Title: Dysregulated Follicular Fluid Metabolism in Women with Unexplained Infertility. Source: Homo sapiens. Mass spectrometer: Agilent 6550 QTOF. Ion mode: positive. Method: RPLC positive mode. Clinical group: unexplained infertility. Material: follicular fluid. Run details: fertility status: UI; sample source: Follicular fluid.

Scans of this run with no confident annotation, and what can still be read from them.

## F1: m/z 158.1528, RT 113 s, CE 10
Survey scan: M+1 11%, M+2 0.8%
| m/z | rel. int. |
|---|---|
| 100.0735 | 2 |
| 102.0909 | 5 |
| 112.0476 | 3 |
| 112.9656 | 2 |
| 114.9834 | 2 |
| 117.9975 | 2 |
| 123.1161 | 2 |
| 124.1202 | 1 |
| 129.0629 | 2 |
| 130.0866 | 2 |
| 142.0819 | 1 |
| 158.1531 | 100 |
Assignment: Tentative composition C9H20NO+.

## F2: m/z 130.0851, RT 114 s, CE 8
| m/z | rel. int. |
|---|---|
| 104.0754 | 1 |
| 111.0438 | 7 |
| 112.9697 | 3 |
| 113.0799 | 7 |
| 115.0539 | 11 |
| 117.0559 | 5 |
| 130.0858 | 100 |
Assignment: The ion is C6H12NO2+. A better scan would help confirm this. The spectrum may be mixed.

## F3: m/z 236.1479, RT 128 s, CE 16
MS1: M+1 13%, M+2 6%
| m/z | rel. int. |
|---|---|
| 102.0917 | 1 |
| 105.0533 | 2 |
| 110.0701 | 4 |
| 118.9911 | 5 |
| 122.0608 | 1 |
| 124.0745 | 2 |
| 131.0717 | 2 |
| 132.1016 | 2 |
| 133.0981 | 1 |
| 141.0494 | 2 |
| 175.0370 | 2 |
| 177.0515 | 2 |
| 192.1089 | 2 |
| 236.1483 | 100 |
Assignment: Small ions: 132.1016 C6H14NO2+, 110.0701 C5H8N3+, 105.0533 C4H9O3+. Formula: undetermined. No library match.

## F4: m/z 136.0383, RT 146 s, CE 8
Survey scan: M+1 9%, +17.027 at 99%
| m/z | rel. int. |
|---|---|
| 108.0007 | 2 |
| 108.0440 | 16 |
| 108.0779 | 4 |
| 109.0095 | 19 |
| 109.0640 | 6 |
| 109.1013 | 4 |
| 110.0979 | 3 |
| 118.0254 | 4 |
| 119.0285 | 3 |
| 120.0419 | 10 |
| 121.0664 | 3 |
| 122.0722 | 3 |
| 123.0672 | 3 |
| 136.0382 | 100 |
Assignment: The ion is C7H6NO2+. A better scan would help confirm this.

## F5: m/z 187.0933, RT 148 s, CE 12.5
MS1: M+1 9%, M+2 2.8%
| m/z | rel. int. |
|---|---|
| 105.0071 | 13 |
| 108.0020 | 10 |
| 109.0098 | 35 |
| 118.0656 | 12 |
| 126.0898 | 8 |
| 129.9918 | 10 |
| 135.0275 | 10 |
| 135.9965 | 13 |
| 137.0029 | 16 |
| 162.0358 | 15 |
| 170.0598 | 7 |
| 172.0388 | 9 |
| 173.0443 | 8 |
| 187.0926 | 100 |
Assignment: Formula: undetermined. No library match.

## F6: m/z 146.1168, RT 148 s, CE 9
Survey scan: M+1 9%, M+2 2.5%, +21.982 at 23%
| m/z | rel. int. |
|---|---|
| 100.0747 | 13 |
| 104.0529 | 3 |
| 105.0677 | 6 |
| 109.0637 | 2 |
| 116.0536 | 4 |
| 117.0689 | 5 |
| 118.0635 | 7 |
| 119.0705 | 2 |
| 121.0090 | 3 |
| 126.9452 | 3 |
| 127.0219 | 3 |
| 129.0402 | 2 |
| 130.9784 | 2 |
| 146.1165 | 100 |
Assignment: Tentative composition C7H16NO2+.

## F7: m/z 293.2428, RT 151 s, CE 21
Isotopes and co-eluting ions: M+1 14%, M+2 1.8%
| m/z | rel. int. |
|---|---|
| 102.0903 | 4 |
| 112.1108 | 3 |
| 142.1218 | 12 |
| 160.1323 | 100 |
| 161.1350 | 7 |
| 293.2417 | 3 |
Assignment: Tentatively Edetol, CC(O)CN(CCN(CC(C)O)CC(C)O)CC(C)O (C14H32N2O4, [M+H]+). Likely class: Organonitrogen compounds. Estimated probability 0.53.
Possible structures for C14H32N2O4 [M+H]+ (probability): Edetol, CC(O)CN(CCN(CC(C)O)CC(C)O)CC(C)O (53%) | not listed (47%)
Annotated peaks: m/z 142.1218 C8H16NO+ | m/z 160.1323 C8H18NO2+ | m/z 293.2417 C14H33N2O4+ precursor

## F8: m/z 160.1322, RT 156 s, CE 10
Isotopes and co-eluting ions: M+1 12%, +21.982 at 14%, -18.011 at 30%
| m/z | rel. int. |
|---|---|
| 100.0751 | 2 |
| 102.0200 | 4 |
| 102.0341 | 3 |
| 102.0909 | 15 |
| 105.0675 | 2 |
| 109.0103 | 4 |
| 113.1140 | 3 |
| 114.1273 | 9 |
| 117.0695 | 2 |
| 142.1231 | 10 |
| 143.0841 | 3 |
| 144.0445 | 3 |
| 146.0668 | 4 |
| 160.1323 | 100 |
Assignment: The ion is C8H18NO2+.

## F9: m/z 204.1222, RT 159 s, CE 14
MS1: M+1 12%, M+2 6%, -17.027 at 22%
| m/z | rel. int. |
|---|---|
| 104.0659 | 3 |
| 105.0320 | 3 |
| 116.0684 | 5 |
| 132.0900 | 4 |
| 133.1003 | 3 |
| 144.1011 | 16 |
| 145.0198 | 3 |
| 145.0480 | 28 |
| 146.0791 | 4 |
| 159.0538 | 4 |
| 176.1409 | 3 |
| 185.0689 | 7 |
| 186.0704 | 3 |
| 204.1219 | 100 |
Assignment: Tentative composition C9H18NO4+. Estimated probability 0.87.
Possible structures for C9H18NO4 [M]+ (probability): Acetylcarnitine, CC(=O)OC(CC(=O)O)C[N+](C)(C)C (9%) | Succinylmonocholine, C[N+](C)(C)CCOC(=O)CCC(=O)O (6%) | not listed (85%)
Annotated peaks: m/z 105.0320 C7H5O+ (C2H13NO3 lost) | m/z 144.1011 C7H14NO2+ (C2H4O2 lost) | m/z 145.0480 C6H9O4+ (C3H9N lost) | m/z 204.1219 C9H18NO4+ precursor

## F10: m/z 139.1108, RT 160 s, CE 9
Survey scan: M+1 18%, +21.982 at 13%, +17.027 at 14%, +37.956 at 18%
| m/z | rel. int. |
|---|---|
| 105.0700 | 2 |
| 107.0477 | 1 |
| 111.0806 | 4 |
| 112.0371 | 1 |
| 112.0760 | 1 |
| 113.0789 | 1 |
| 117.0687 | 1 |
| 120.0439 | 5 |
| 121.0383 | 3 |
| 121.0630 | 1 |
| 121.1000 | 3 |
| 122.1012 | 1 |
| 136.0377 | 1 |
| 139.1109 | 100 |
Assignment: The ion is C9H15O+.

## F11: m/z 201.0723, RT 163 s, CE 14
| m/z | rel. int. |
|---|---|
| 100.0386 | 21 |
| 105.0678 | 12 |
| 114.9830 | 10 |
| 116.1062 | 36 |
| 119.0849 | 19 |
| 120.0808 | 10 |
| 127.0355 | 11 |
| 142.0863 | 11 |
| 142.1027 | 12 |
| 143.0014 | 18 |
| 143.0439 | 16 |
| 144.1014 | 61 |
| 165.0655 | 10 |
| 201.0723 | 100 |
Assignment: Small ions: 143.0439 C5H7N2O3+. Formula: undetermined. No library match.

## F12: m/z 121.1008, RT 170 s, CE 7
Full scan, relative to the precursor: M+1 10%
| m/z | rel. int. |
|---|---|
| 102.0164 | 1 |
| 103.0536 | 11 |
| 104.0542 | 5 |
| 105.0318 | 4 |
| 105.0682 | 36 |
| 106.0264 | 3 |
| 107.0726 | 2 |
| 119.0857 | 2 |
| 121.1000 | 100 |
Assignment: The ion is C9H13+. Another ion of the same compound would help confirm this.

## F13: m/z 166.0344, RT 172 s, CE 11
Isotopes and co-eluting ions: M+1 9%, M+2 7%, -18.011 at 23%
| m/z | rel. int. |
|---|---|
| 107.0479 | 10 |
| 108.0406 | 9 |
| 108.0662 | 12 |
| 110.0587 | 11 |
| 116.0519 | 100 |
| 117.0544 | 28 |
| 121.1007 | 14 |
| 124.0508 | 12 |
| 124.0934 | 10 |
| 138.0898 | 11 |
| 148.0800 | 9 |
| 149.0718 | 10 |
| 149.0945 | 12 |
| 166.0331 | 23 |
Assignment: Formula: undetermined. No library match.

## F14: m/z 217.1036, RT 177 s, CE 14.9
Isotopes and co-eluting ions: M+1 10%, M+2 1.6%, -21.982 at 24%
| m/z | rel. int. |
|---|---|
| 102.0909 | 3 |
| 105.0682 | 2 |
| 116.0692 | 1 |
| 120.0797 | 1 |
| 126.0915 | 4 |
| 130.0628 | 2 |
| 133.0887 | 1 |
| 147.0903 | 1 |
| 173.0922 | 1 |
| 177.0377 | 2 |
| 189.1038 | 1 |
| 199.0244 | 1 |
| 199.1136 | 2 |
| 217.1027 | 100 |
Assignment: Small ions: 147.0903 C9H11N2+, 120.0797 C8H10N+. Formula: undetermined. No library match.

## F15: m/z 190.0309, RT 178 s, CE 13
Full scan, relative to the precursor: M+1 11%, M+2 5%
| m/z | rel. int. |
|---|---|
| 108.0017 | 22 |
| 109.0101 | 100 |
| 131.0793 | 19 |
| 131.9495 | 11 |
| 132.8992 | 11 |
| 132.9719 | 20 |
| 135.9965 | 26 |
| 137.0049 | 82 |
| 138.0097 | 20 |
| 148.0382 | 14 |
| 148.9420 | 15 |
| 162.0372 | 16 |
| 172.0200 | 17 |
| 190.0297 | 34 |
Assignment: Tentative composition C10H8NOS+. Estimated probability 0.63.
Possible structures for C10H7NOS [M+H]+ (probability): 2-prop-2-ynyl-1,2-benzothiazol-3-one, C#CCn1sc2ccccc2c1=O (9%) | 8H-pyrano[3,2-f][1,3]benzothiazole, C1=COc2cc3scnc3cc2C1 (3%) | not listed (88%)
Annotated peaks: m/z 108.0017 C6H4S+• | m/z 109.0101 C6H5S+ (C4H3NO lost) | m/z 135.9965 C7H4OS+• | m/z 137.0049 C7H5OS+ (C3H3N lost) | m/z 162.0372 C9H8NS+ (CO lost) | m/z 172.0200 C10H6NS+ (H2O lost) | m/z 190.0297 C10H8NOS+ precursor
